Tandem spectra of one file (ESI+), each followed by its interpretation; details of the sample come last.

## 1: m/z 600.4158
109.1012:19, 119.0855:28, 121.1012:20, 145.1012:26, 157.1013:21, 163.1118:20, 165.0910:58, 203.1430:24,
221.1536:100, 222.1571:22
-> The ion is C40H55O4+. Class: Prenol lipids. What was isolated is the M+1 isotope of that ion. It comes off at 5.9 min.

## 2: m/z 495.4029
81.0701:45 C6H9+, 85.1013:75 C6H13+, 89.0606:34, 95.0866:34 C7H11+, 127.0754:52 C7H11O2+, 139.0753:100 C8H11O2+, 333.1557:30, 445.3671:41 C29H49O3+ (CH6O2 lost),
477.3940:92 C30H53O4+ (H2O lost), 478.3975:47
-> C30H55O5+; most likely C30H54O5 as [M+H]+. No structure assigned. It comes off at 6.0 min.

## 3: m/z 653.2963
311.2937:25, 465.2284:29, 503.2439:38, 535.2704:47, 536.2728:20, 579.2603:84 C34H35N4O5+ (C3H6O2 lost), 580.2631:40, 594.2830:21,
621.2708:26 C36H37N4O6+ (CH4O lost), 653.2970:100 C37H41N4O7+ (precursor)
-> C37H41N4O7+; most likely C37H40N4O7 as [M+H]+. No structure assigned. It comes off at 6.0 min.
Candidates for C37H40N4O7 [M+H]+, with the chance of each: 0.13 C=Cc1c2[nH]c(c1C)C=C1N=C(C(=C(O)C(=O)OC)C3=NC(=CC4=NC(=C2)C(C)=C4CC)C(C)=C3C(=O)OC)C(CCC(=O)OC)C1C; 0.87 other

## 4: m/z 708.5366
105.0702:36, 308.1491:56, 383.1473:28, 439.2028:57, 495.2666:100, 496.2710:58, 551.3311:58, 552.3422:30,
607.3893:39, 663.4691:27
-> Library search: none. No confident formula. Low-mass fragments fit 105.0702 C8H9+. It comes off at 6.1 min.

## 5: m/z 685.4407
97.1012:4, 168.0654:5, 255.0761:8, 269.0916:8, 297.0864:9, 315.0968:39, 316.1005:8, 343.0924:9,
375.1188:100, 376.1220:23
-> Best ion formula, uncertain: C42H63NaO4P+. Another ion of the same compound would help confirm this. It comes off at 6.0 min.

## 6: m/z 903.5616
503.2445:52, 537.2498:66 C32H33N4O4+, 538.2562:87, 546.2213:40 C30H32N3O7+, 565.2441:46 C33H33N4O5+, 606.2437:74 C35H34N4O6+•, 607.2505:57, 625.2654:100 C35H37N4O7+,
626.2696:41, 903.5651:35 C55H75N4O7+ (precursor)
-> [M+H]+ of C55H74N4O7; a weak lead is C=Cc1c(C)c2cc3nc(c4c5nc(cc6[nH]c(cc1[nH]2)c(C)c6CC)C(C)=C5C(=O)OC4(O)C(=O)OC)C(CCC(=O)OCC=C(C)CCCC(C)CCCC(C)CCCC(C)C)C3C or something close to it. It comes off at 6.0 min.
Candidates for C55H74N4O7 [M+H]+, with the chance of each: 0.58 C=Cc1c(C)c2cc3nc(c4c5nc(cc6[nH]c(cc1[nH]2)c(C)c6CC)C(C)=C5C(=O)OC4(O)C(=O)OC)C(CCC(=O)OCC=C(C)CCCC(C)CCCC(C)CCCC(C)C)C3C; 0.42 other

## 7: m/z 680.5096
81.0700:19 C6H9+, 137.0597:100 C8H9O2+, 231.1743:21 C16H23O+, 249.1847:20 C16H25O2+, 277.1794:94 C17H25O3+, 295.1897:35 C17H27O4+, 337.2733:50 C21H37O3+, 351.2165:24 C20H31O5+,
613.4465:71 C38H61O6+ (CH9NO2 lost), 614.4495:37
-> C39H70NO8+; most likely C39H66O8 as [M+NH4]+. No structure assigned. It comes off at 6.1 min.

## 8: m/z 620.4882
97.1012:22 C7H13+, 107.0855:63 C8H11+, 125.0961:36 C8H13O+, 133.1012:24 C10H13+, 203.1276:35 C10H19O4+, 257.1897:24 C18H25O+, 275.2001:100 C18H27O2+, 276.2035:24,
289.2157:32 C19H29O2+, 307.2261:24 C19H31O3+
-> Best ion formula, uncertain: C37H66NO6+. It comes off at 5.9 min.

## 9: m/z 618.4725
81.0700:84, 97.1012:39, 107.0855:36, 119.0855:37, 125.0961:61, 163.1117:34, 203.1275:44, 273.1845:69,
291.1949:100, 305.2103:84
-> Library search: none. Formula candidates: C37H64NO6+ (score 0.54, explains 100%). If right, neutral C37H60O6, [M+NH4]+. Assuming C37H64NO6+: peaks explained: 305.2103 C19H29O3+, 291.1949 C18H27O3+, 273.1845 C18H25O2+, 203.1275 C10H19O4+, 163.1117 C11H15O+, 125.0961 C8H13O+, 119.0855 C9H11+, 107.0855 C8H11+, 97.1012 C7H13+, 81.0700 C6H9+. It comes off at 6.0 min.

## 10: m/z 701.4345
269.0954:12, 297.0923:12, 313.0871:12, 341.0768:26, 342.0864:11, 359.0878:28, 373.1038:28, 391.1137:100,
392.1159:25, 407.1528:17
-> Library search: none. No confident formula. It comes off at 6.0 min.

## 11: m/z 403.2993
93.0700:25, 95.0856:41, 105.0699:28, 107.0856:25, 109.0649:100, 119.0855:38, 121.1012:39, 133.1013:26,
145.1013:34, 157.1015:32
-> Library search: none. Formula candidates: C29H39O+ (score 0.73, explains 100%); C21H43N2O3S+ (score 0.21, explains 100%). Assuming C29H39O+: fragments: 157.1015 C12H13+, 145.1013 C11H13+, 133.1013 C10H13+, 121.1012 C9H13+, 119.0855 C9H11+, 109.0649 C7H9O+, 107.0856 C8H11+, 105.0699 C8H9+, 95.0856 C7H11+, 93.0700 C7H9+. It comes off at 6.1 min.

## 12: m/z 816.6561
81.0700:12 C6H9+, 95.0855:13 C7H11+, 262.2527:65 C18H32N+, 280.2630:56 C18H34NO+, 298.2733:22 C18H36NO2+, 618.5823:19 C40H76NO3+, 636.5927:100 C40H78NO4+, 637.5961:53 C44H77O2+,
654.6032:27 C40H80NO5+, 655.6062:13
-> C46H90NO10+; most likely C46H89NO10 as [M+H]+. No structure assigned. It comes off at 6.1 min.

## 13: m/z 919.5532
521.2297:24, 547.2342:24, 551.2671:63, 552.2693:33 C30H38N3O7+, 565.2440:43 C33H33N4O5+, 566.2486:23 C30H36N3O8+, 595.2557:28 C34H35N4O6+, 609.2341:41 C34H33N4O7+,
641.2600:100 C35H37N4O8+, 642.2635:51
-> Best ion formula, uncertain: C55H75N4O8+. It comes off at 6.0 min.

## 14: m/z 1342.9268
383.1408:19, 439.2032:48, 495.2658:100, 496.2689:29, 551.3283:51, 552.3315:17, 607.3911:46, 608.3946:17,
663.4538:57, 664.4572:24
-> Best ion formula, uncertain: C84H130NO8P2+. Another ion of the same compound would help confirm this. Some main peaks are unassigned, so the spectrum may be mixed. It comes off at 5.9 min.

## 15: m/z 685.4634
81.0707:2 C6H9+, 95.0865:3 C7H11+, 251.0952:3, 349.1989:38, 350.2025:9, 356.1021:2, 375.1186:5, 405.2247:14,
406.2288:4, 685.4648:100 C39H66NaO8+ (precursor)
-> Best ion formula, uncertain: C39H66NaO8+. Another ion of the same compound would help confirm this. It comes off at 6.1 min.

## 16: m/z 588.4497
121.0649:5 C8H9O+, 139.0754:7 C8H11O2+, 149.0598:8 C9H9O2+, 167.0704:12 C9H11O3+, 185.0808:8 C9H13O4+, 195.0652:15 C10H11O4+, 213.0758:100 C10H13O5+, 214.0792:11,
269.1378:9 C14H21O5+, 275.1999:6 C18H27O2+
-> C32H62NO8+; most likely C32H58O8 as [M+NH4]+. No structure assigned. Class: Carboxylic acids and derivatives. It comes off at 6.1 min.
Candidates for C32H58O8 [M+NH4]+, with the chance of each: 0.27 tris(2-ethylhexyl) 2-acetyloxypropane-1,2,3-tricarboxylate, CCCCC(CC)COC(=O)CC(CC(=O)OCC(CC)CCCC)(OC(C)=O)C(=O)OCC(CC)CCCC; 0.73 other

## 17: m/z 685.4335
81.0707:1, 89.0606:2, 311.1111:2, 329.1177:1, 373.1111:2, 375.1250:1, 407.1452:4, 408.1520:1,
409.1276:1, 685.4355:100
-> Best ion formula, uncertain: C42H63NaO4P+. Another ion of the same compound would help confirm this. It comes off at 5.9 min.

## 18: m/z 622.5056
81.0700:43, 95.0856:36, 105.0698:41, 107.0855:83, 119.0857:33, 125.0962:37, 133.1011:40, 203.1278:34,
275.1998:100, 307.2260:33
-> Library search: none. Formula candidates: C37H68NO6+ (score 0.74, explains 83%). If right, neutral C37H64O6, [M+NH4]+. Assuming C37H68NO6+: assigned ions: 307.2260 C19H31O3+, 275.1998 C18H27O2+, 203.1278 C10H19O4+, 133.1011 C10H13+, 125.0962 C8H13O+, 119.0857 C9H11+, 107.0855 C8H11+, 105.0698 C8H9+, 95.0856 C7H11+, 81.0700 C6H9+. It comes off at 6.1 min.

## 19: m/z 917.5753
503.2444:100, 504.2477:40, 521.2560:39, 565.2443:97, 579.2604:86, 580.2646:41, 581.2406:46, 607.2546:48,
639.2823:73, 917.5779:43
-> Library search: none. No confident formula. It comes off at 6.1 min.

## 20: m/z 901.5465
499.2132:12, 529.2228:13, 537.2492:11 C32H33N4O4+, 545.2181:64 C33H29N4O4+, 546.2216:26, 573.2137:16 C34H29N4O5+, 605.2396:100 C35H33N4O6+, 606.2428:45,
623.2498:21 C35H35N4O7+, 625.2650:17 C35H37N4O7+
-> C55H73N4O7+; most likely C55H72N4O7 as [M+H]+. No structure assigned. Class: Tetrapyrroles and derivatives. It comes off at 6.1 min.
Candidates for C55H72N4O7 [M+H]+, with the chance of each: 0.30 C=Cc1c(C)c2cc3nc(c4c5[nH]c(cc6nc(cc1[nH]2)C(C=O)=C6CC)c(C)c5C(=O)C4(O)C(=O)OC)C(CCC(=O)OCC=C(C)CCCC(C)CCCC(C)CCCC(C)C)C3C; 0.70 other

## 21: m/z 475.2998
155.0701:16, 173.0836:5, 251.0465:72 C12H12O4P+, 252.0502:10, 307.1085:66 C16H20O4P+, 308.1120:15, 363.1720:100 C20H28O4P+, 364.1751:24,
419.2346:17 C24H36O4P+ (C4H8 lost), 420.2390:7
-> C28H44O4P+; most likely C28H43O4P as [M+H]+. No structure assigned. Class: Organic phosphoric acids and derivatives. It comes off at 5.9 min.
Candidates for C28H43O4P [M+H]+, with the chance of each: 0.30 bis(2,4-ditert-butylphenyl) hydrogen phosphate, CC(C)(C)c1ccc(OP(=O)(O)Oc2ccc(C(C)(C)C)cc2C(C)(C)C)c(C(C)(C)C)c1; 0.07 bis(2,6-ditert-butylphenyl) hydrogen phosphate, CC(C)(C)c1cccc(C(C)(C)C)c1OP(=O)(O)Oc1c(C(C)(C)C)cccc1C(C)(C)C; 0.04 CC(C)(C)CC(C)(C)c1ccc(OP(=O)(O)Oc2ccc(C(C)(C)CC(C)(C)C)cc2)cc1; 0.03 bis(3,5-ditert-butylphenyl) hydrogen phosphate, CC(C)(C)c1cc(OP(=O)(O)Oc2cc(C(C)(C)C)cc(C(C)(C)C)c2)cc(C(C)(C)C)c1; 0.56 other

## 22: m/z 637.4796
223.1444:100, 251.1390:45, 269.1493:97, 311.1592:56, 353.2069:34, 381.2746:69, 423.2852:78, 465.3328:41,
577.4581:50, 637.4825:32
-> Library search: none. No confident formula. Losses from the precursor: C2H4O2 to 577.4581. It comes off at 6.1 min.

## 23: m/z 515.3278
251.0471:23 C12H12O4P+, 291.0774:40 C15H16O4P+, 307.1087:30 C16H20O4P+, 347.1408:60 C19H24O4P+, 363.1723:48 C20H28O4P+, 403.2038:100 C23H32O4P+, 404.2059:27, 419.2365:16 C24H36O4P+ (C7H12 lost),
459.2663:49 C27H40O4P+ (C4H8 lost), 460.2700:19
-> C31H48O4P+; most likely C31H47O4P as [M+H]+. No structure assigned. It comes off at 5.9 min.
Candidates for C31H47O4P [M+H]+, with the chance of each: 0.15 C=C(C)OP(=O)(Oc1ccc(C(C)(C)C)cc1C(C)(C)C)Oc1ccc(C(C)(C)C)cc1C(C)(C)C (in silico); 0.03 CC=COP(=O)(Oc1ccc(C(C)(C)C)cc1C(C)(C)C)Oc1ccc(C(C)(C)C)cc1C(C)(C)C (in silico); 0.82 other

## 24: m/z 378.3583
85.1014:100 C6H13+, 89.0597:27, 99.1176:10 C7H15+, 117.0912:24 C6H13O2+, 133.0869:6, 135.1183:5, 151.0969:22 C6H15O4+, 227.2406:13,
285.2843:12, 361.3366:5
-> [M+NH4]+ of C21H44O4; a weak lead is 1-[1-(1-dodecoxypropan-2-yloxy)propan-2-yloxy]propan-2-ol, CCCCCCCCCCCCOCC(C)OCC(C)OCC(C)O or something close to it. Class: Organooxygen compounds. It comes off at 5.9 min.
Candidates for C21H44O4 [M+NH4]+, with the chance of each: 0.54 1-[1-(1-dodecoxypropan-2-yloxy)propan-2-yloxy]propan-2-ol, CCCCCCCCCCCCOCC(C)OCC(C)OCC(C)O; 0.05 2-[2-(2-pentadecoxyethoxy)ethoxy]ethanol, CCCCCCCCCCCCCCCOCCOCCOCCO; 0.03 2-[2-(2-dodecoxypropoxy)propoxy]propan-1-ol, CCCCCCCCCCCCOC(C)COC(C)COC(C)CO; 0.38 other

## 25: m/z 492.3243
251.0465:34 C12H12O4P+, 307.1087:48 C16H20O4P+, 308.1115:10, 311.2999:7, 363.1721:100 C20H28O4P+, 364.1752:24, 419.2343:39 C24H36O4P+ (C4H11N lost), 420.2392:11,
475.2990:11 C28H44O4P+ (NH3 lost), 476.3094:5
-> Tentatively bis(2,4-ditert-butylphenyl) hydrogen phosphate, CC(C)(C)c1ccc(OP(=O)(O)Oc2ccc(C(C)(C)C)cc2C(C)(C)C)c(C(C)(C)C)c1 (C28H43O4P, [M+NH4]+). Class: Organic phosphoric acids and derivatives. It comes off at 6.0 min.
Candidates for C28H43O4P [M+NH4]+, with the chance of each: 0.63 bis(2,4-ditert-butylphenyl) hydrogen phosphate, CC(C)(C)c1ccc(OP(=O)(O)Oc2ccc(C(C)(C)C)cc2C(C)(C)C)c(C(C)(C)C)c1; 0.04 bis(2,6-ditert-butylphenyl) hydrogen phosphate, CC(C)(C)c1cccc(C(C)(C)C)c1OP(=O)(O)Oc1c(C(C)(C)C)cccc1C(C)(C)C; 0.03 bis(3,5-ditert-butylphenyl) hydrogen phosphate, CC(C)(C)c1cc(OP(=O)(O)Oc2cc(C(C)(C)C)cc(C(C)(C)C)c2)cc(C(C)(C)C)c1; 0.30 other

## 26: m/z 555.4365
107.0491:4 C7H7O+, 162.1278:5 C11H16N+, 163.1118:11 C11H15O+, 190.1226:20 C12H16NO+, 208.1333:18 C12H18NO2+, 218.1176:8 C13H16NO2+, 236.1281:33 C13H18NO3+, 237.1314:5,
254.1386:100 C13H20NO4+, 255.1419:16
-> Best ion formula, uncertain: C31H59N2O6+. It comes off at 5.9 min.

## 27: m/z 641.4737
216.1386:18 C14H18NO+, 234.1490:26 C14H20NO2+, 235.1327:14 C14H19O3+, 244.1331:11 C15H18NO2+, 253.1431:9 C14H21O4+, 262.1435:18 C15H20NO3+, 280.1540:100 C15H22NO4+, 281.1623:15 C15H23NO4+•,
298.1643:59 C15H24NO5+, 299.1682:11
-> Best ion formula, uncertain: C35H65N2O8+. It comes off at 5.9 min.

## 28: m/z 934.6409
83.0493:28 C5H7O+, 107.0491:33 C7H7O+ hydroxybenzyl, 163.1118:63 C11H15O+, 219.1745:60 C15H23O+ (piece *Cc1cc(C(C)(C)C)c(O)c(C(C)(C)C)c1), 415.1752:100 C23H27O7+, 416.1787:28, 471.2375:73 C27H35O7+, 527.3001:74 C31H43O7+,
528.3035:26, 581.2382:25 C32H37O10+
-> Likely CC(C)(C)c1cc(CCC(=O)OCC(CO)(COC(=O)CCc2cc(C(C)(C)C)c(O)c(C(C)(C)C)c2)COC(=O)CCc2cc(C(C)(C)C)c(O)c(C(C)(C)C)c2)cc(C(C)(C)C)c1O (C56H84O10, [M+NH4]+). It comes off at 6.0 min.
Candidates for C56H84O10 [M+NH4]+, with the chance of each: 0.75 CC(C)(C)c1cc(CCC(=O)OCC(CO)(COC(=O)CCc2cc(C(C)(C)C)c(O)c(C(C)(C)C)c2)COC(=O)CCc2cc(C(C)(C)C)c(O)c(C(C)(C)C)c2)cc(C(C)(C)C)c1O; 0.25 other

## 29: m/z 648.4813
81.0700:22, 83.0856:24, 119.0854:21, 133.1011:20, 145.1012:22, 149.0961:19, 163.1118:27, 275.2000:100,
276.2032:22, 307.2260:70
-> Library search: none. No confident formula. Low-mass fragments fit 145.1012 C11H13+, 133.1011 C10H13+, 119.0854 C9H11+, 83.0856 C6H11+, 81.0700 C6H9+. It comes off at 5.9 min.

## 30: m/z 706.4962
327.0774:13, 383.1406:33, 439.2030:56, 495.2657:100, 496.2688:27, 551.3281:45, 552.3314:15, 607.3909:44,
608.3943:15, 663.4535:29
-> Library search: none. Formula candidates: C37H74NO7P2+ (score 0.10, explains 91%). It comes off at 5.9 min.

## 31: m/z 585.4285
93.0700:35 C7H9+, 105.0700:37 C8H9+, 107.0856:32 C8H11+, 109.1013:100 C8H13+, 119.0856:49 C9H11+, 121.1012:43 C9H13+, 133.1012:34 C10H13+, 145.1012:43 C11H13+,
157.1015:32 C12H13+, 159.1169:33 C12H15+
-> [M+H]+ of C40H56O3; a weak lead is Antheraxanthin, CC(C=CC=C(C)C=CC1=C(C)CC(O)CC1(C)C)=CC=CC=C(C)C=CC=C(C)C=CC12OC1(C)CC(O)CC2(C)C or something close to it. Class: Prenol lipids. It comes off at 6.0 min.
Candidates for C40H56O3 [M+H]+, with the chance of each: 0.30 capsanthin, CC(C=CC=C(C)C=CC(=O)C1(C)CC(O)CC1(C)C)=CC=CC=C(C)C=CC=C(C)C=CC1=C(C)CC(O)CC1(C)C; 0.26 Antheraxanthin, CC(C=CC=C(C)C=CC1=C(C)CC(O)CC1(C)C)=CC=CC=C(C)C=CC=C(C)C=CC12OC1(C)CC(O)CC2(C)C; 0.06 CC(=O)CCCC(C)(C)C(=O)C=CC(C)=CC=CC(C)=CC=CC=C(C)C=CC=C(C)C=CC12OC1(C)CCCC2(C)C; 0.38 other

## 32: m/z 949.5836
95.0856:28 C7H11+, 147.1171:29 C11H15+, 259.2052:76 C18H27O+, 313.2724:91 C19H37O3+, 314.2760:31, 333.2420:38 C21H33O3+, 629.2605:36, 670.2625:66,
671.2698:100, 672.2758:34
-> Best ion formula, uncertain: C56H87O8P2+. Another ion of the same compound would help confirm this. It comes off at 5.9 min.

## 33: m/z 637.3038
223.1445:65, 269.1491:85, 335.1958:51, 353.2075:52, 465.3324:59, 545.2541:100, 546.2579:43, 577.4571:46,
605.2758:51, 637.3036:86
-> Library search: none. No confident formula. Losses from the precursor: CH4O to 605.2758. It comes off at 6.0 min.

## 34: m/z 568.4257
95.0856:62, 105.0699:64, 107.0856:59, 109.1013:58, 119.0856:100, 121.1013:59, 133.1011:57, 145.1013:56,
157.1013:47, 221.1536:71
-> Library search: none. No confident formula. Low-mass fragments fit 157.1013 C12H13+, 145.1013 C11H13+, 133.1011 C10H13+, 121.1013 C9H13+, 119.0856 C9H11+, 109.1013 C8H13+, 107.0856 C8H11+, 105.0699 C8H9+, 95.0856 C7H11+. It comes off at 5.9 min.

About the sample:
Species: Zea mays with Bacillus subtilis
Mass spectrometer: Q-Exactive
Preparation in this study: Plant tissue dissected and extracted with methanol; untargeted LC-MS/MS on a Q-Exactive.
Treatment: Bacillus subtilis inoculation
Extract: methanol
Material: corn plant tissue
Study: Corn-Bacillus Interaction V
